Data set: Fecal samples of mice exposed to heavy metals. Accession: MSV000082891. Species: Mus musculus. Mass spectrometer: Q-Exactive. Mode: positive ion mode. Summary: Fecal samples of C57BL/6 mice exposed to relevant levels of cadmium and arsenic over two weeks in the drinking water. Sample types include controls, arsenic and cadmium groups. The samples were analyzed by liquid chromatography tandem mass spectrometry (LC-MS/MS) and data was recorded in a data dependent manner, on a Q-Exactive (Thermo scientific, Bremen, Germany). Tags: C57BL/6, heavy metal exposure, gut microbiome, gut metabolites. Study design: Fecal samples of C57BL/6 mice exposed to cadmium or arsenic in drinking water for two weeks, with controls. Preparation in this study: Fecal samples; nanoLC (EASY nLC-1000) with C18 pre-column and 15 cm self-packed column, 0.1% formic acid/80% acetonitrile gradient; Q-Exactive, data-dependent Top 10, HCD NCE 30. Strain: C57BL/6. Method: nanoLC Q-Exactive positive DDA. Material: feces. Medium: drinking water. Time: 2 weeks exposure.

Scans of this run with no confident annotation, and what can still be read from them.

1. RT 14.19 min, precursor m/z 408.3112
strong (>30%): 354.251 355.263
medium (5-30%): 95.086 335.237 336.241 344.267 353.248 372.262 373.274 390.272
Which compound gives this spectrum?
Ion formula C24H42NO4+; adduct and structure open. This scan alone may not settle the call. Much of the strong signal is not assigned to this ion.

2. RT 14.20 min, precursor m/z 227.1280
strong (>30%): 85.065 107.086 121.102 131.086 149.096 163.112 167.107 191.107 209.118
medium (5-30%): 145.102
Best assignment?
[M+H]+ of C12H18O4; probably 12-hydroxyjasmonic acid, O=C(O)CC1CCC(=O)C1CC=CCCO or a near isomer. Likely class: Fatty Acyls. (p = 0.80).
Possible structures for C12H18O4 [M+H]+ (probability): 12-hydroxyjasmonic acid, O=C(O)CC1CCC(=O)C1CC=CCCO (42%); 5-[2-(5-acetyloxolan-2-yl)ethyl]oxolan-2-one, CC(=O)C1CCC(CCC2CCC(=O)O2)O1 (3%); not listed (55%)
Peak assignments: m/z 209.118 C12H17O3+ (loss of H2O); m/z 191.107 C12H15O2+ (loss of 2 H2O); m/z 167.107 C10H15O2+ (loss of C2H4O2); m/z 163.112 C11H15O+ (loss of CH2O2 + H2O); m/z 149.096 C10H13O+ (loss of C2H6O3); m/z 145.102 C11H13+ (loss of CH6O4); m/z 131.086 C10H11+ (loss of C2H8O4); m/z 121.102 C9H13+ (loss of C3H6O4); m/z 107.086 C8H11+ (loss of C4H8O4); m/z 85.065 C5H9O+ (loss of C7H10O3)

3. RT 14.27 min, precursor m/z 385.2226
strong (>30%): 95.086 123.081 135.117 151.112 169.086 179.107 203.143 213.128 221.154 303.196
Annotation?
C20H33O7+; most likely C20H32O7 as [M+H]+. No structure assigned. (p = 0.80).
Peak assignments: m/z 303.196 C19H27O3+ (loss of CH6O4); m/z 221.154 C14H21O2+ (loss of C6H12O5); m/z 203.143 C14H19O+ (loss of C6H14O6); m/z 179.107 C11H15O2+; m/z 169.086 C9H13O3+; m/z 151.112 C10H15O+; m/z 135.117 C10H15+; m/z 123.081 C8H11O+; m/z 95.086 C7H11+

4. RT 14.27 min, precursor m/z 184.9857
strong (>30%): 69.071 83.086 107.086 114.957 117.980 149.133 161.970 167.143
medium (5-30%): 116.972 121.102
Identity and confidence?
Unassigned.

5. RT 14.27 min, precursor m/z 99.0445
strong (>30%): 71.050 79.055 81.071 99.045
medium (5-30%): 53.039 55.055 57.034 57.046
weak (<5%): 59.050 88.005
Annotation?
Best ion formula, uncertain: C5H7O2+.

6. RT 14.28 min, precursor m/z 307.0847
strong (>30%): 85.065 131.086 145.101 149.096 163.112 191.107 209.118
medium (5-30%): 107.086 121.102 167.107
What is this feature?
Best ion formula, uncertain: C12H19O7S+. (p = 0.55).
Possible structures for C12H18O7S [M+H]+ (probability): Sulfo jasmonate, O=C(O)CC1CCC(=O)C1CC=CCCOS(=O)(=O)O (24%); CC(C=CCC1C(=O)CCC1CC(=O)O)OS(=O)(=O)O (6%); not listed (70%)
Peak assignments: m/z 209.118 C12H17O3+ (loss of H2O4S); m/z 167.107 C10H15O2+ (loss of C2H4O5S); m/z 163.112 C11H15O+ (loss of CH4O6S); m/z 149.096 C10H13O+ (loss of C2H6O6S); m/z 145.101 C11H13+ (loss of CH6O7S); m/z 131.086 C10H11+ (loss of C2H8O7S); m/z 121.102 C9H13+ (loss of C3H6O7S); m/z 107.086 C8H11+ (loss of C4H8O7S); m/z 85.065 C5H9O+

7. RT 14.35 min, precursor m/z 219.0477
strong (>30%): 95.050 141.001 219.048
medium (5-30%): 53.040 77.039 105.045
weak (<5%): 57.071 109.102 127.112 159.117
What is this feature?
Likely Diphenylsulfone, O=S(=O)(c1ccccc1)c1ccccc1 (C12H10O2S, [M+H]+). Likely class: Benzene and substituted derivatives. (p = 0.74).
Possible structures for C12H10O2S [M+H]+ (probability): Diphenylsulfone, O=S(=O)(c1ccccc1)c1ccccc1 (74%); not listed (26%)
Peak assignments: m/z 219.048 precursor; m/z 141.001 C6H5O2S+ (loss of C6H6); m/z 95.050 C6H7O+ (loss of C6H4OS); m/z 77.039 C6H5+ phenyl; m/z 53.040 C4H5+ (loss of C8H6O2S)

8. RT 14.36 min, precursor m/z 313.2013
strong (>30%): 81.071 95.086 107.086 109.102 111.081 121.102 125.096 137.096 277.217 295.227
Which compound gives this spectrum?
Ion formula C17H29O5+; adduct and structure open. This ion alone may not settle the call. (p = 0.98).
Peak assignments: m/z 137.096 C9H13O+ (loss of C8H16O4); m/z 125.096 C8H13O+ (loss of C9H16O4); m/z 121.102 C9H13+ (loss of C8H16O5); m/z 111.081 C7H11O+; m/z 109.102 C8H13+; m/z 107.086 C8H11+; m/z 95.086 C7H11+; m/z 81.071 C6H9+

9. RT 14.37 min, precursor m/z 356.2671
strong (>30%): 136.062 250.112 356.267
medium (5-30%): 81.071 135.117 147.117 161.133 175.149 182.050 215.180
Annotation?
Best ion formula, uncertain: C24H35O2+. What was isolated is the M+1 isotope of that ion. (p = 0.82)

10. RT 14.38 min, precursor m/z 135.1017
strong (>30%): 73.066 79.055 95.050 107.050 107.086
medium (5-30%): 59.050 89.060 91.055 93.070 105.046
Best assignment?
Ion formula C6H15O3+; adduct and structure open.

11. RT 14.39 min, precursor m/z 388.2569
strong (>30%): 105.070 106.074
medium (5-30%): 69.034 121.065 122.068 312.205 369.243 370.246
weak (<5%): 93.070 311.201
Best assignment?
Best ion formula, uncertain: C24H35O4+. What was isolated is the M+1 isotope of that ion. (p = 0.54)

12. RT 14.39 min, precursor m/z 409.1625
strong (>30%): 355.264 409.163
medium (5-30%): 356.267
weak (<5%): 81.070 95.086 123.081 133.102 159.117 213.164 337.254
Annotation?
Best ion formula, uncertain: C22H26NaO6+.

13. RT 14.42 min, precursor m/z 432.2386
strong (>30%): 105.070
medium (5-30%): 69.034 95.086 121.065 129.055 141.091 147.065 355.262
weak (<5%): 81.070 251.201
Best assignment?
Best ion formula, uncertain: C24H34NO6+. (p = 0.66).
Possible structures for C24H30O6 [M+NH4]+ (probability): Cc1ccc(C2OC3COC(c4ccc(C(C)C)cc4)OC3C(C(O)CO)O2)cc1 (in silico) (9%); CCc1ccc(C2OC3COC(c4ccc(CC)cc4)OC3C(C(O)CO)O2)cc1 (3%); Cc1ccc(C2OCC3OC(c4ccc(C(C)C)cc4)OC(C(O)CO)C3O2)cc1 (in silico) (3%); not listed (85%)
Peak assignments: m/z 251.201 C16H27O2+ (loss of C8H7NO4); m/z 147.065 C6H11O4+; m/z 141.091 C8H13O2+; m/z 129.055 C6H9O3+; m/z 121.065 C8H9O+; m/z 105.070 C8H9+; m/z 95.086 C7H11+; m/z 81.070 C6H9+; m/z 69.034 C4H5O+

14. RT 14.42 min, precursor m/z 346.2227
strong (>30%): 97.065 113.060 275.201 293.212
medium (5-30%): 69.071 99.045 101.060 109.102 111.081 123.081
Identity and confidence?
C17H32NO6+; most likely C17H28O6 as [M+NH4]+. No structure assigned. This scan alone may not settle the call. (p = 0.81).
Peak assignments: m/z 123.081 C8H11O+; m/z 113.060 C6H9O2+; m/z 111.081 C7H11O+; m/z 109.102 C8H13+; m/z 101.060 C5H9O2+; m/z 99.045 C5H7O2+; m/z 97.065 C6H9O+; m/z 69.071 C5H9+

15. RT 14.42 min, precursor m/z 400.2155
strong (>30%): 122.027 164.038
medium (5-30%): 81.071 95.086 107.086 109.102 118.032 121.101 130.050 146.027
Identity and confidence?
Candidate ion formulas, none certain: C20H34NO5S+ (97% of fragment height). Assuming C20H34NO5S+: fragments: 164.038 C5H10NO3S+, 146.027 C5H8NO2S+, 130.050 C5H8NO3+, 122.027 C3H8NO2S+, 121.101 C9H13+, 118.032 C4H8NOS+, 109.102 C8H13+, 107.086 C8H11+, 95.086 C7H11+, 81.071 C6H9+.

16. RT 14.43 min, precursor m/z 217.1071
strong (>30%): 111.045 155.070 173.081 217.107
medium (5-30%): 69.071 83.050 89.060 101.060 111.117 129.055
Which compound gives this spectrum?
Tentatively Lactone G (AA-DEG), O=C1CCCCC(=O)OCCOCCO1 (C10H16O5, [M+H]+). (p = 0.60).
Possible structures for C10H16O5 [M+H]+ (probability): Lactone G (AA-DEG), O=C1CCCCC(=O)OCCOCCO1 (60%); not listed (40%)
Peak assignments: m/z 217.107 precursor; m/z 173.081 C8H13O4+ (loss of C2H4O); m/z 155.070 C8H11O3+ (loss of C2H6O2); m/z 129.055 C6H9O3+ (loss of C4H8O2); m/z 111.117 C8H15+ (loss of C2H2O5); m/z 111.045 C6H7O2+ (loss of C4H10O3); m/z 101.060 C5H9O2+ (loss of C5H8O3); m/z 89.060 C4H9O2+ (loss of C6H8O3); m/z 83.050 C5H7O+ (loss of C5H10O4); m/z 69.071 C5H9+ (loss of C5H8O5)

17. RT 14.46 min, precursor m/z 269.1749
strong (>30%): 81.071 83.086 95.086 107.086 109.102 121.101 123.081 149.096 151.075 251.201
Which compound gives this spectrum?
Ion formula C15H25O4+; adduct and structure open. (p = 1.00).
Peak assignments: m/z 151.075 C9H11O2+ (loss of C6H14O2); m/z 149.096 C10H13O+ (loss of C5H12O3); m/z 123.081 C8H11O+ (loss of C7H14O3); m/z 121.101 C9H13+ (loss of C6H12O4); m/z 109.102 C8H13+ (loss of C7H12O4); m/z 107.086 C8H11+ (loss of C7H14O4); m/z 95.086 C7H11+ (loss of C8H14O4); m/z 83.086 C6H11+ (loss of C9H14O4); m/z 81.071 C6H9+ (loss of C9H16O4)

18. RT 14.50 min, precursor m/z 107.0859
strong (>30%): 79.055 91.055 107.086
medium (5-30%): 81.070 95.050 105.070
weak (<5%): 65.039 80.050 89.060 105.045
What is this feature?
Best ion formula, uncertain: C8H11+. (p = 0.82).
Peak assignments: m/z 107.086 precursor; m/z 91.055 C7H7+ (loss of CH4); m/z 81.070 C6H9+ (loss of C2H2); m/z 79.055 C6H7+ (loss of C2H4)

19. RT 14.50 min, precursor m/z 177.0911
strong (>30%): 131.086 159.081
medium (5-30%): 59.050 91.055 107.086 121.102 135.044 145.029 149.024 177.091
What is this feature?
C11H13O2+; most likely C11H12O2 as [M+H]+. No structure assigned. (p = 0.84).
Peak assignments: m/z 177.091 precursor; m/z 159.081 C11H11O+ (loss of H2O); m/z 135.044 C8H7O2+ (loss of C3H6); m/z 131.086 C10H11+ (loss of CH2O2); m/z 121.102 C9H13+ (loss of C2O2); m/z 107.086 C8H11+ (loss of C3H2O2); m/z 91.055 C7H7+ (loss of C4H6O2); m/z 59.050 C3H7O+ (loss of C8H6O)

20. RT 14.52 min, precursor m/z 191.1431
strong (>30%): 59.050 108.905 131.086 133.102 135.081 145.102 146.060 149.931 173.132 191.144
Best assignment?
Ion formula C13H19O+; adduct and structure open. (p = 1.00).
Possible structures for C13H18O [M+H]+ (probability): 4-(2,6,6-trimethylcyclohex-2-en-1-ylidene)but-3-en-2-one, CC(=O)C=C=C1C(C)=CCCC1(C)C (11%); 4-(6,6-dimethyl-2-bicyclo[3.1.1]hept-2-enyl)but-3-en-2-one, CC(=O)C=CC1=CCC2CC1C2(C)C (8%); not listed (81%)
Peak assignments: m/z 191.144 precursor; m/z 173.132 C13H17+ (loss of H2O); m/z 145.102 C11H13+ (loss of C2H6O); m/z 135.081 C9H11O+ (loss of C4H8); m/z 133.102 C10H13+ (loss of C3H6O); m/z 131.086 C10H11+ (loss of C3H8O); m/z 59.050 C3H7O+ (loss of C10H12)

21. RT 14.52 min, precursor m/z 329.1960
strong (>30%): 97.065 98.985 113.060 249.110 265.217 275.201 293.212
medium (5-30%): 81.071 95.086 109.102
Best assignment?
Best ion formula, uncertain: C17H29O6+. This ion alone may not settle the call. (p = 0.75).
Peak assignments: m/z 113.060 C6H9O2+; m/z 109.102 C8H13+; m/z 97.065 C6H9O+; m/z 95.086 C7H11+; m/z 81.071 C6H9+

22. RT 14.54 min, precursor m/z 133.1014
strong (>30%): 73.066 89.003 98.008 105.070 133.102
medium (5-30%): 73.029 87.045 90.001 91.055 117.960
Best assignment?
Ion formula C10H13+; adduct and structure open. This scan alone may not settle the call. Much of the strong signal is not assigned to this ion.

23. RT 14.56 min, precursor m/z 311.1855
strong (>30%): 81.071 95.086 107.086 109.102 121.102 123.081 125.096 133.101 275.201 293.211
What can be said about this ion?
Best ion formula, uncertain: C17H27O5+. (p = 0.78).
Peak assignments: m/z 133.101 C10H13+ (loss of C7H14O5); m/z 125.096 C8H13O+ (loss of C9H14O4); m/z 123.081 C8H11O+ (loss of C9H16O4); m/z 121.102 C9H13+ (loss of C8H14O5); m/z 109.102 C8H13+; m/z 107.086 C8H11+; m/z 95.086 C7H11+; m/z 81.071 C6H9+

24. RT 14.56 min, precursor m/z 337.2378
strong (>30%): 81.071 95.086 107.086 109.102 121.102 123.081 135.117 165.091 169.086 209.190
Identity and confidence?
C20H33O4+; most likely C20H32O4 as [M+H]+. No structure assigned. (p = 0.74).
Peak assignments: m/z 209.190 C14H25O+ (loss of C6H8O3); m/z 169.086 C9H13O3+ (loss of C11H20O); m/z 165.091 C10H13O2+ (loss of C10H20O2); m/z 135.117 C10H15+; m/z 123.081 C8H11O+; m/z 121.102 C9H13+; m/z 109.102 C8H13+; m/z 107.086 C8H11+; m/z 95.086 C7H11+; m/z 81.071 C6H9+

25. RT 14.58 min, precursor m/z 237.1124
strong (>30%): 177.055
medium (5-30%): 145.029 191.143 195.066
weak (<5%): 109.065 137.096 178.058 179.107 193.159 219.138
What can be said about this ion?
[M+H]+ of C13H16O4; a weak lead is propan-2-yl (E)-3-(4-hydroxy-3-methoxyphenyl)prop-2-enoate, COc1cc(C=CC(=O)OC(C)C)ccc1O or something close to it. Likely class: Cinnamic acids and derivatives. (p = 0.50).
Possible structures for C13H16O4 [M+H]+ (probability): propan-2-yl (E)-3-(4-hydroxy-3-methoxyphenyl)prop-2-enoate, COc1cc(C=CC(=O)OC(C)C)ccc1O (22%); propyl (E)-3-(4-hydroxy-3-methoxyphenyl)prop-2-enoate, CCCOC(=O)C=Cc1ccc(O)c(OC)c1 (12%); not listed (66%)
Peak assignments: m/z 195.066 C10H11O4+ (loss of C3H6); m/z 177.055 C10H9O3+ (loss of C3H8O)

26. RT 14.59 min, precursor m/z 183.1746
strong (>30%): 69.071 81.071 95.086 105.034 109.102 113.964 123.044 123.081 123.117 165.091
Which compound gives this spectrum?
C12H23O+; most likely C12H22O as [M+H]+. No structure assigned.

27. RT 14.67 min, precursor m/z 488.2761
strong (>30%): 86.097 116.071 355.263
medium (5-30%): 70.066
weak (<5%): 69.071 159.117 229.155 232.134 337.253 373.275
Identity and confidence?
C26H38N3O6+; most likely C26H37N3O6 as [M+H]+. No structure assigned. Likely class: Carboxylic acids and derivatives. (p = 0.80).
Possible structures for C26H37N3O6 [M+H]+ (probability): CCC(C)C(NC(=O)C(=O)Cc1ccccc1)C(=O)NC(C(=O)N1CCCC1C(=O)O)C(C)CC (in silico) (9%); CCC(C)C(NC(=O)C(CC(C)C)NC(=O)C(=O)Cc1ccccc1)C(=O)N1CCCC1C(=O)O (in silico) (3%); not listed (88%)
Peak assignments: m/z 232.134 C14H18NO2+; m/z 116.071 C5H10NO2+; m/z 86.097 C5H12N+; m/z 70.066 C4H8N+

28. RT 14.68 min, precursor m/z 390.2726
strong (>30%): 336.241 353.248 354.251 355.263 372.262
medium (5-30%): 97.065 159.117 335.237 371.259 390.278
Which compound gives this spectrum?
Ion formula C24H37O4+; adduct and structure open. What was isolated is the M+1 isotope of that ion.

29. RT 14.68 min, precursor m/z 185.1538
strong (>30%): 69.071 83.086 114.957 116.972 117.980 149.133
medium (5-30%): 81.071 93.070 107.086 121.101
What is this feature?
C11H21O2+; most likely C11H20O2 as [M+H]+. No structure assigned. (p = 0.95).
Peak assignments: m/z 149.133 C11H17+ (loss of 2 H2O); m/z 121.101 C9H13+ (loss of C2H8O2); m/z 107.086 C8H11+ (loss of C3H10O2); m/z 93.070 C7H9+ (loss of C4H12O2); m/z 83.086 C6H11+ (loss of C5H10O2); m/z 81.071 C6H9+ (loss of C5H12O2); m/z 69.071 C5H9+ (loss of C6H12O2)

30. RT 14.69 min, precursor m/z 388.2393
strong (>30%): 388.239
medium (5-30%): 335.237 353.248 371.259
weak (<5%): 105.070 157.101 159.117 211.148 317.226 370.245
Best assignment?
Fragments with one fitting formula: 159.117 C12H15+, 157.101 C12H13+, 105.070 C8H9+.
